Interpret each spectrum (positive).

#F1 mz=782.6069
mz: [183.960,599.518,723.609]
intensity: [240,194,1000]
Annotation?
Tentative composition C45H85NO7P+. RT 55.9 min.

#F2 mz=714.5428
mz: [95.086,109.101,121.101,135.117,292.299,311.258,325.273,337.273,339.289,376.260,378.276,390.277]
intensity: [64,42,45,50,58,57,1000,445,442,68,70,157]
ann: ["C7H11+","C8H13+","C9H13+","C10H15+","C20H38N+","C19H35O3+","C20H37O3+","C21H37O3+","C21H39O3+","C19H39NO4P+","C19H41NO4P+","C20H41NO4P+"]
Annotation?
Ion C40H77NO7P+, likely [M+H]+ of C40H76NO7P; structure open. Class: Glycerophospholipids. Confidence 0.99. RT 55.3 min.

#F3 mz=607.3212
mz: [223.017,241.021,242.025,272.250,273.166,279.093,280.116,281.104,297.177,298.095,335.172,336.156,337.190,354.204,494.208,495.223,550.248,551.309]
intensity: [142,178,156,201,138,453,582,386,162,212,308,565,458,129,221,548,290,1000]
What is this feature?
Tentative composition C33H51O6P2+. What was isolated is the M+2 isotope of that ion. RT 55.7 min.

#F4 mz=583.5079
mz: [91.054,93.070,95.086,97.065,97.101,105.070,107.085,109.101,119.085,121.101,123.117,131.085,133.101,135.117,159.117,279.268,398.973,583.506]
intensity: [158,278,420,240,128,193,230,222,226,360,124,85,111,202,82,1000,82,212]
ann: ["C7H7+","C7H9+","C7H11+","C6H9O+","C7H13+","C8H9+","C8H11+","C8H13+","C9H11+","C9H13+","C9H15+","C10H11+","C10H13+","C10H15+","C12H15+","C19H35O+",null,"C39H67O3+ (precursor)"]
Which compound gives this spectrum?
Tentative composition C39H67O3+. Confidence 0.51. RT 53.8 min.

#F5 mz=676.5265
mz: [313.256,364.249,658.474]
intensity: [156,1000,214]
ann: [null,"C21H34NO4+",null]
Identity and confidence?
A weak lead: PE O-32:1, C37H74NO7P, [M+H]+. A better scan would help confirm this. Confidence 0.53. RT 56.0 min.

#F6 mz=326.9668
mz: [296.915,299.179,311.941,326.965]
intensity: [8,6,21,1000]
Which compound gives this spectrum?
Reads as inorganic or metal-containing ion. Confidence 0.80. RT 53.8 min.

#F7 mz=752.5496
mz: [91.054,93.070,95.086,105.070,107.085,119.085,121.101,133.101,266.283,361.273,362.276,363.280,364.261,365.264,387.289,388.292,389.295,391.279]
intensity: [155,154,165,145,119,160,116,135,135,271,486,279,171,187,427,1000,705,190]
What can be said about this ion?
By mass alone: 133.101 C10H13+, 121.101 C9H13+, 119.085 C9H11+, 107.085 C8H11+, 105.070 C8H9+, 95.086 C7H11+, 93.070 C7H9+, 91.054 C7H7+. No formula scored well. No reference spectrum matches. RT 53.9 min.

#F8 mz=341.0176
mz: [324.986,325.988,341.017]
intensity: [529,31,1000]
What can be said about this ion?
Reads as inorganic or metal-containing ion. Confidence 0.65. RT 53.8 min.

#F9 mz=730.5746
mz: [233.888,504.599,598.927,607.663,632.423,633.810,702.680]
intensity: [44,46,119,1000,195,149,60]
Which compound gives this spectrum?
Tentative composition C41H81NO7P+. Much of the strong signal is not assigned to this ion. RT 54.6 min.

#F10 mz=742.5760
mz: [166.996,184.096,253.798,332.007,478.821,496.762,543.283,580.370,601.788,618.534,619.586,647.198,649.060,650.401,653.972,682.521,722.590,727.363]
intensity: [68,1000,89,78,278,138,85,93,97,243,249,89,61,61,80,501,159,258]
ann: [null,"C9H14NO3+",null,null,null,null,null,null,null,null,null,null,null,null,null,null,null,null]
What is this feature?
Tentative composition C42H81NO7P+. A better scan would help confirm this. Confidence 0.71. RT 55.5 min.

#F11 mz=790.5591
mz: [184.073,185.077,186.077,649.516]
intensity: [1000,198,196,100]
ann: ["C5H15NO4P+",null,null,"C36H74O7P+"]
What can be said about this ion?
A weak lead: PS 36:1, C42H80NO10P, [M+H]+. The call may need more than this one scan. Confidence 0.58. RT 55.8 min.

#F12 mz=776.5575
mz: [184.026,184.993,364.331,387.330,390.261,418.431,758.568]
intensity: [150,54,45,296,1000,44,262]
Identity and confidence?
The ion is C45H79NO7P+. A better scan would help confirm this. RT 55.3 min.

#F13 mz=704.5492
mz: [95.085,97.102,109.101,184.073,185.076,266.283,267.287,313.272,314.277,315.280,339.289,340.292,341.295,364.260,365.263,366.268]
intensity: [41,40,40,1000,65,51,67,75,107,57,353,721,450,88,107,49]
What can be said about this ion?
Probably PE O-34:2, C39H76NO7P, as [M+H]+. What was isolated is the M+2 isotope of that ion. Confidence 0.73. RT 56.3 min.

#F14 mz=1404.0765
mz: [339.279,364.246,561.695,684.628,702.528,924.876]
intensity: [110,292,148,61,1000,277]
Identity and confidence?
The ion is C78H153N2O14P2+. This ion alone may not settle the call. Much of the strong signal is not assigned to this ion. RT 56.4 min.

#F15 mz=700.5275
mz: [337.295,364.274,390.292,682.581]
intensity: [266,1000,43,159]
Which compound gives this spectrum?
The ion is C39H75NO7P+. Class: Glycerophospholipids. A better scan would help confirm this. Confidence 0.96. RT 54.6 min.

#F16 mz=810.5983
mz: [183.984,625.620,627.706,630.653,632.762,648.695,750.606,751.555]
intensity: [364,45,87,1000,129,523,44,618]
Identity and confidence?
Tentative composition C46H85NO8P+. A better scan would help confirm this. RT 54.9 min.

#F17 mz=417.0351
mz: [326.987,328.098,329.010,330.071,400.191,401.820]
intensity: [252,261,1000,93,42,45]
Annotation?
Reads as inorganic or metal-containing ion. A better scan would help confirm this. Confidence 0.78. RT 53.8 min.

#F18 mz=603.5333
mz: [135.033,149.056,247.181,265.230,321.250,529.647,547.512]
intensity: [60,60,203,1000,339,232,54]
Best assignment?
Tentative composition C39H71O4+. RT 54.9 min.

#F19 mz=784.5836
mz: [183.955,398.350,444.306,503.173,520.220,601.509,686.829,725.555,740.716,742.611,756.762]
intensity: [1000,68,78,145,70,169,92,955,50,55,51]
ann: [null,null,"C20H47NO7P+",null,null,null,null,null,null,null,null]
What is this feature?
Tentative composition C44H83NO8P+. A better scan would help confirm this. Confidence 0.79. RT 54.9 min.

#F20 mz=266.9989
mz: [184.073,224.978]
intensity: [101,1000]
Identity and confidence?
Reads as inorganic or metal-containing ion. A better scan would help confirm this. Confidence 0.78. RT 53.8 min.

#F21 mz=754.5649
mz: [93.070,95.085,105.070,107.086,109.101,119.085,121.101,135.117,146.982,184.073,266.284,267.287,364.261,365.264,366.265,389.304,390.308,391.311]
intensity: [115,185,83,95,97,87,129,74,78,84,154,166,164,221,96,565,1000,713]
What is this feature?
By mass alone: 135.117 C10H15+, 121.101 C9H13+, 119.085 C9H11+, 109.101 C8H13+, 107.086 C8H11+, 105.070 C8H9+, 95.085 C7H11+, 93.070 C7H9+. No formula scored well. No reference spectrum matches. RT 56.0 min.

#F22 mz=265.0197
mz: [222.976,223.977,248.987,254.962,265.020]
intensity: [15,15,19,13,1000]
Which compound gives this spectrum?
Reads as inorganic or metal-containing ion. Confidence 0.80. RT 53.7 min.

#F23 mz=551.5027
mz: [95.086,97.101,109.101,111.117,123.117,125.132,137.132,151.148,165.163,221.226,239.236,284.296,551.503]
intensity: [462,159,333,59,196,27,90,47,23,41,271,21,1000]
ann: ["C7H11+","C7H13+","C8H13+","C8H15+","C9H15+","C9H17+","C10H17+","C11H19+","C12H21+","C16H29+","C16H31O+",null,"C35H67O4+ (precursor)"]
Which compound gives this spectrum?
The ion is C35H67O4+. Class: Glycerolipids. Confidence 1.00. RT 55.2 min.

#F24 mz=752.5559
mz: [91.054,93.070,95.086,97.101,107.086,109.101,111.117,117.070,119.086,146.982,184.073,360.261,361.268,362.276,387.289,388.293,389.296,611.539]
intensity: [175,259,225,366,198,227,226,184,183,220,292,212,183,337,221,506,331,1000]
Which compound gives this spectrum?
Precursor loses C2H8NO4P to 611.539. By mass alone: 119.086 C9H11+, 117.070 C9H9+, 111.117 C8H15+, 109.101 C8H13+, 107.086 C8H11+, 97.101 C7H13+, 95.086 C7H11+, 93.070 C7H9+, 91.054 C7H7+. No formula scored well. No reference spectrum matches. RT 54.9 min.

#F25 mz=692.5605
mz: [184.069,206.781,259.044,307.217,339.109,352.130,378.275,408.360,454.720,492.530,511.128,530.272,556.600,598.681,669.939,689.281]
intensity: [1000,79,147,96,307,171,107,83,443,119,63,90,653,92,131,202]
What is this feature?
Tentative composition C38H79NO7P+. RT 54.1 min.

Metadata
Organism or sample type: Homo sapiens
MS platform: LTQ Orbitrap Velos
Sample: strain: Calu-3; treatment: pandemic H1N1 influenza virus (Cal04); time: 36 h; method: lipidomics LC-MS/MS, positive mode, C18 column, LTQ Orbitrap Velos; extract: MPLEx chloroform/methanol, organic phase (lipids); material: cultured lung cells, lipid extract
Study: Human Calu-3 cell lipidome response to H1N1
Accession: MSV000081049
